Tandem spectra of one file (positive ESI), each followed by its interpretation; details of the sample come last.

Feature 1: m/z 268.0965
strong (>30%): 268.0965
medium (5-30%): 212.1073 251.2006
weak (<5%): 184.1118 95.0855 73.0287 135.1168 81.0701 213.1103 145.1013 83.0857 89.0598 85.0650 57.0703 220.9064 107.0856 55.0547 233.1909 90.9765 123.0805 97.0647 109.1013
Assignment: The ion is C16H14NO3+. RT = 3.3 min

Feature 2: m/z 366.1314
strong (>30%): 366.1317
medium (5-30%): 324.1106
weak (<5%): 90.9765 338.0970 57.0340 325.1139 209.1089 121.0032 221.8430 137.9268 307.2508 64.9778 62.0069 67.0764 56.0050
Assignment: The ion is C19H21NNaO5+. This ion alone may not settle the call. RT = 3.3 min

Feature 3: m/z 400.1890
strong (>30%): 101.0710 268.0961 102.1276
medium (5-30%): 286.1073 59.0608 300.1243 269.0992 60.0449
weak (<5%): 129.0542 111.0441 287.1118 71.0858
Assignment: By mass alone: 102.1276 C6H16N+, 101.0710 C4H9N2O+, 60.0449 C2H6NO+, 59.0608 C2H7N2+. No confident formula. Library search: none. RT = 3.3 min

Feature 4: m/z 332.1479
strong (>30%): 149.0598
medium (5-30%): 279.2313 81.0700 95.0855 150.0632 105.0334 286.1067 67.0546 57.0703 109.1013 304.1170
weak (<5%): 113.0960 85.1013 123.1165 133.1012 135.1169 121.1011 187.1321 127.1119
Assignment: [M+NH4]+ of C18H18O5; probably Diethylene glycol dibenzoate, O=C(OCCOCCOC(=O)c1ccccc1)c1ccccc1 or a near isomer. RT = 3.4 min.
Annotated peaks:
  m/z 304.1170 C16H18NO5+ (loss of C2H4)
  m/z 286.1067 C16H16NO4+ (loss of C2H6O)
  m/z 149.0598 C9H9O2+ (loss of C9H13NO3)
  m/z 113.0960 C7H13O+
  m/z 109.1013 C8H13+
  m/z 105.0334 C7H5O+
  m/z 95.0855 C7H11+
  m/z 85.1013 C6H13+
  m/z 81.0700 C6H9+
  m/z 67.0546 C5H7+
  m/z 57.0703 C4H9+
Ranked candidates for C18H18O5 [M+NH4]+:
  0.40 Diethylene glycol dibenzoate, O=C(OCCOCCOC(=O)c1ccccc1)c1ccccc1
  0.60 not listed

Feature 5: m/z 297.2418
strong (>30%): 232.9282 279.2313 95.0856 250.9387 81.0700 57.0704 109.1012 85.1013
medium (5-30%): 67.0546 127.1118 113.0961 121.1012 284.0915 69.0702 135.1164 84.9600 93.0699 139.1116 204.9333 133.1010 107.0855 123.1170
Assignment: The ion is C18H33O3+. RT = 3.4 min.
Annotated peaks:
  m/z 279.2313 C18H31O2+ (loss of H2O)
  m/z 139.1116 C9H15O+ (loss of C9H18O2)
  m/z 135.1164 C10H15+ (loss of C8H18O3)
  m/z 133.1010 C10H13+ (loss of C8H20O3)
  m/z 127.1118 C8H15O+ (loss of C10H18O2)
  m/z 123.1170 C9H15+ (loss of C9H18O3)
  m/z 121.1012 C9H13+ (loss of C9H20O3)
  m/z 113.0961 C7H13O+ (loss of C11H20O2)
  m/z 109.1012 C8H13+ (loss of C10H20O3)
  m/z 107.0855 C8H11+ (loss of C10H22O3)
  m/z 95.0856 C7H11+
  m/z 93.0699 C7H9+
  m/z 85.1013 C6H13+
  m/z 81.0700 C6H9+
  m/z 69.0702 C5H9+
  m/z 67.0546 C5H7+
  m/z 57.0704 C4H9+

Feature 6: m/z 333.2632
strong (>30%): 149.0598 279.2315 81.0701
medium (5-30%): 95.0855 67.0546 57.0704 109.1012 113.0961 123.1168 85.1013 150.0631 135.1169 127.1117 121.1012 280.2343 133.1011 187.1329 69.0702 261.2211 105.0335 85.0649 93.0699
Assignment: The ion is C18H37O5+. RT = 3.4 min.
Annotated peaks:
  m/z 279.2315 C18H31O2+ (loss of 3 H2O)
  m/z 261.2211 C18H29O+ (loss of H8O4)
  m/z 187.1329 C10H19O3+ (loss of C8H18O2)
  m/z 135.1169 C10H15+ (loss of C8H22O5)
  m/z 133.1011 C10H13+
  m/z 127.1117 C8H15O+
  m/z 123.1168 C9H15+
  m/z 121.1012 C9H13+
  m/z 113.0961 C7H13O+
  m/z 109.1012 C8H13+
  m/z 105.0335 C7H5O+
  m/z 95.0855 C7H11+
  m/z 93.0699 C7H9+
  m/z 85.1013 C6H13+
  m/z 85.0649 C5H9O+
  m/z 81.0701 C6H9+
  m/z 69.0702 C5H9+
  m/z 67.0546 C5H7+
  m/z 57.0704 C4H9+

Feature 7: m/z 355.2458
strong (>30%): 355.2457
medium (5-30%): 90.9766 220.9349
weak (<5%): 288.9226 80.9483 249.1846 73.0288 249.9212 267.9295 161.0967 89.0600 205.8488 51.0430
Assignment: The ion is C18H36NaO5+. This ion alone may not settle the call. RT = 3.4 min

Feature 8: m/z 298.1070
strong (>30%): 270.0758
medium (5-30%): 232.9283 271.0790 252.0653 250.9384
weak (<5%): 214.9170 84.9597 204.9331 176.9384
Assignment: Ion C17H16NO4+, likely [M+H]+ of C17H15NO4; structure open. RT = 3.4 min.
Annotated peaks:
  m/z 270.0758 C15H12NO4+ (loss of C2H4)
  m/z 252.0653 C15H10NO3+ (loss of C2H6O)

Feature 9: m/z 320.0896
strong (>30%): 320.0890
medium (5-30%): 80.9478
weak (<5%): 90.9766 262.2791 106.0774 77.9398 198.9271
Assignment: Tentative composition C17H15NNaO4+. This ion alone may not settle the call. RT = 3.4 min

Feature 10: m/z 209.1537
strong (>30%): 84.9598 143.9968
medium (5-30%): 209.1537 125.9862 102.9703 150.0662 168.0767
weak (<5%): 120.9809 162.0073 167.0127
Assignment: Tentative composition C13H21O2+. The call may need more than this one scan. Some main peaks are unassigned, so the spectrum may be mixed. RT = 3.4 min

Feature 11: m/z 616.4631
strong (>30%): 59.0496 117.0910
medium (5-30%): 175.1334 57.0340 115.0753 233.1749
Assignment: Likely PPG (10), CC(O)COC(C)COC(C)COC(C)COC(C)COC(C)COC(C)COC(C)COC(C)COC(C)CO (C30H62O11, [M+NH4]+). Class: Organooxygen compounds. RT = 3.5 min.
Annotated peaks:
  m/z 233.1749 C12H25O4+
  m/z 175.1334 C9H19O3+
  m/z 117.0910 C6H13O2+
  m/z 115.0753 C6H11O2+
  m/z 59.0496 C3H7O+
  m/z 57.0340 C3H5O+
Ranked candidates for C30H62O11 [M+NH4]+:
  0.81 PPG (10), CC(O)COC(C)COC(C)COC(C)COC(C)COC(C)COC(C)COC(C)COC(C)COC(C)CO
  0.06 CC(O)COC(C)COC(C)COC(C)COC(C)COCC(C)OCC(C)OCC(C)OCC(C)OCC(C)O
  0.13 not listed

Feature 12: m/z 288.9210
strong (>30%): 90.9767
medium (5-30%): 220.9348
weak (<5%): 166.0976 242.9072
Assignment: Likely inorganic or metal-containing ion. A better scan would help confirm this. RT = 3.5 min

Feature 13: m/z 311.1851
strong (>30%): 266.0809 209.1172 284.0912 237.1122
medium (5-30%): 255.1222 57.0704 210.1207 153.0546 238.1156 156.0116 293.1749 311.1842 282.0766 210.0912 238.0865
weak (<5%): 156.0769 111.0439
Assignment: Tentative composition C17H27O5+. A better scan would help confirm this. RT = 3.5 min

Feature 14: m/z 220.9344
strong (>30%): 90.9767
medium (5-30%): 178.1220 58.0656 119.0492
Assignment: Likely inorganic or metal-containing ion. A better scan would help confirm this. RT = 3.5 min

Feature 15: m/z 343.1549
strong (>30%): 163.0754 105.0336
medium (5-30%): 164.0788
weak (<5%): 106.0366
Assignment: Tentatively Di(propylene glycol) dibenzoate, CC(COCC(C)OC(=O)c1ccccc1)OC(=O)c1ccccc1 (C20H22O5, [M+H]+). RT = 3.6 min.
Annotated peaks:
  m/z 163.0754 C10H11O2+ (loss of C10H12O3)
  m/z 105.0336 C7H5O+
Ranked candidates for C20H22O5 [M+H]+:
  0.61 Di(propylene glycol) dibenzoate, CC(COCC(C)OC(=O)c1ccccc1)OC(=O)c1ccccc1
  0.11 2-(2-benzoyloxypropoxy)propyl benzoate, CC(COC(=O)c1ccccc1)OCC(C)OC(=O)c1ccccc1
  0.10 3-(3-benzoyloxypropoxy)propyl benzoate, O=C(OCCCOCCCOC(=O)c1ccccc1)c1ccccc1
  0.09 2-(1-benzoyloxypropan-2-yloxy)propyl benzoate, CC(COC(=O)c1ccccc1)OC(C)COC(=O)c1ccccc1
  0.09 not listed

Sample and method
Organism or sample type: Homo sapiens
Acquired on: Q Exactive
Extract: ethanol-water (9:1)
Method: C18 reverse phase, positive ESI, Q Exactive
Keywords: SEED, untargeted metabolomics, fecal
Accession: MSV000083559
